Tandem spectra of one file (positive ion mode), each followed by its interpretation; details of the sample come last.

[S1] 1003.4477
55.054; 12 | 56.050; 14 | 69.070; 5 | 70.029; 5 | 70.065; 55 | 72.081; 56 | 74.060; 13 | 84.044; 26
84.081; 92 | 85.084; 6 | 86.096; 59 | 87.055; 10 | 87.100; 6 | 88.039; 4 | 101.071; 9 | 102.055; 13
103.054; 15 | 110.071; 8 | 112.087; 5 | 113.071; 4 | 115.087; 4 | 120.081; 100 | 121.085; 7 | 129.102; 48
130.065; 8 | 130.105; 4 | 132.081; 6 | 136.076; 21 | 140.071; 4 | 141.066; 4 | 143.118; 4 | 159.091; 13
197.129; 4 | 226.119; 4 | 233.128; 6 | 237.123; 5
Low-mass fragments fit 159.091 C10H11N2+, 136.076 C8H10NO+, 132.081 C9H10N+, 130.065 C9H8N+, 129.102 C6H13N2O+, 120.081 C8H10N+, 110.071 C5H8N3+, 103.054 C8H7+, 102.055 C4H8NO2+, 101.071 C4H9N2O+, 87.055 C3H7N2O+, 86.096 C5H12N+, 84.081 C5H10N+, 84.044 C4H6NO+, 74.060 C3H8NO+, 72.081 C4H10N+, 70.065 C4H8N+, 56.050 C3H6N+, 55.054 C4H7+. Often a marker: 136.076 (tyrosine immonium), 120.081 (phenylalanine immonium), 86.096 (leucine or isoleucine immonium); isomers are possible. Retention time: 4.7 min.

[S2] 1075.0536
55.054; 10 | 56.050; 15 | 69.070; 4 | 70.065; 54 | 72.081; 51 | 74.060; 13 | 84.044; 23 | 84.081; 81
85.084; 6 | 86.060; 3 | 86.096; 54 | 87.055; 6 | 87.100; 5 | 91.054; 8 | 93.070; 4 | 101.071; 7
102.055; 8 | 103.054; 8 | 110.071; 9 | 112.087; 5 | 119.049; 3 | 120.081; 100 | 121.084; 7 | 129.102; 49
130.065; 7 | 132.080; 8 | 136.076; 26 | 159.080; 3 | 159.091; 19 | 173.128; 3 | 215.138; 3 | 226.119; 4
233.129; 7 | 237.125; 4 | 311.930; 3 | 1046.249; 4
Low-mass fragments fit 159.091 C10H11N2+, 136.076 C8H10NO+, 132.080 C9H10N+, 130.065 C9H8N+, 129.102 C6H13N2O+, 120.081 C8H10N+, 112.087 C5H10N3+, 110.071 C5H8N3+, 103.054 C8H7+, 102.055 C4H8NO2+, 101.071 C4H9N2O+, 91.054 C7H7+, 87.055 C3H7N2O+, 86.096 C5H12N+, 84.081 C5H10N+, 84.044 C4H6NO+, 74.060 C3H8NO+, 72.081 C4H10N+, 70.065 C4H8N+, 56.050 C3H6N+, 55.054 C4H7+. Often a marker: 159.091 (tryptophan immonium), 136.076 (tyrosine immonium), 120.081 (phenylalanine immonium); isomers are possible. Retention time: 4.7 min.

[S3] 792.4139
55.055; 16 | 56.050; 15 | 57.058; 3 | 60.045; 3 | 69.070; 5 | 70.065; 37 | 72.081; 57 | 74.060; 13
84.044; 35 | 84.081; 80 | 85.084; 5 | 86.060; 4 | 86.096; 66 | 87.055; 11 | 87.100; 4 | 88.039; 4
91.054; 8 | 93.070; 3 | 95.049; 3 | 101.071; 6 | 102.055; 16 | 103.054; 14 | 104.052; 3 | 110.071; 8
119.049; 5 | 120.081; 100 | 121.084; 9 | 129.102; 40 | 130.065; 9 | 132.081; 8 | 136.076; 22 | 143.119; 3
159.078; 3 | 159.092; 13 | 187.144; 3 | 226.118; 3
Low-mass fragments fit 159.092 C10H11N2+, 136.076 C8H10NO+, 132.081 C9H10N+, 130.065 C9H8N+, 129.102 C6H13N2O+, 120.081 C8H10N+, 110.071 C5H8N3+, 103.054 C8H7+, 102.055 C4H8NO2+, 101.071 C4H9N2O+, 91.054 C7H7+, 87.055 C3H7N2O+, 86.096 C5H12N+, 84.081 C5H10N+, 84.044 C4H6NO+, 74.060 C3H8NO+, 72.081 C4H10N+, 70.065 C4H8N+, 56.050 C3H6N+, 55.055 C4H7+. Often a marker: 136.076 (tyrosine immonium), 120.081 (phenylalanine immonium), 86.096 (leucine or isoleucine immonium); isomers are possible. Retention time: 4.7 min.

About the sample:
Species: Mus musculus
Instrument: Q Exactive
Extract: 70% methanol
Material: ileum
Project: BAAT knockout mouse metabolome
Tags: Mouse, bile acid, BAAT
Repository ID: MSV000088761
